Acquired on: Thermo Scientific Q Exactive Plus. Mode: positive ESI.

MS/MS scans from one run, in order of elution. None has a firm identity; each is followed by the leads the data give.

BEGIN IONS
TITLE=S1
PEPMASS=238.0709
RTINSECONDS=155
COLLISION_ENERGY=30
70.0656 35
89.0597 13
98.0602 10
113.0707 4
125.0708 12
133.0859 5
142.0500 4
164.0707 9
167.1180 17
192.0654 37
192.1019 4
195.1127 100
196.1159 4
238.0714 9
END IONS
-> Ion formula C11H12NO5+; adduct and structure open. Another ion of the same compound would help confirm this. Some main peaks are unassigned, so the spectrum may be mixed. The spectrum may be mixed.

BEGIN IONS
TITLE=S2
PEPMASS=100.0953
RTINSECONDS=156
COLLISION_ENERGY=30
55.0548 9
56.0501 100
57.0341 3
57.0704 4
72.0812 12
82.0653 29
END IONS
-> No formula scored well. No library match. The spectrum may be mixed.

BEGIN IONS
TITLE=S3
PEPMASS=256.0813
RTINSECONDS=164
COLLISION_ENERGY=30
70.0656 30 C4H8N+
81.0336 15 C5H5O+
84.0445 17 C4H6NO+
84.0810 22 C5H10N+
85.0283 14 C4H5O2+
89.0598 40 C4H9O2+
120.0807 15 C8H10N+
122.0600 12 C7H8NO+
126.0551 14 C6H8NO2+
127.0388 35 C6H7O3+
130.0500 24 C5H8NO3+
133.0856 22
136.0752 21 C8H10NO+
150.0554 15 C8H8NO2+
164.0698 22 C9H10NO2+ (loss of C2H4O4)
168.0656 16 C8H10NO3+ (loss of C3H4O3)
168.1209 12
182.0813 19 C9H12NO3+ (loss of C2H2O3)
192.0655 52 C10H10NO3+ (loss of CH2O2 + H2O)
194.0447 14 C9H8NO4+ (loss of C2H6O2)
195.1125 20
196.0598 52 C9H10NO4+ (loss of C2H4O2)
196.1161 92
210.0759 22 C10H12NO4+ (loss of CH2O2)
238.0711 95 C11H12NO5+ (loss of H2O)
239.1214 100
239.1485 28
256.0814 56 C11H14NO6+ (precursor)
END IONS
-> Tentative composition C11H14NO6+. The spectrum may be mixed.
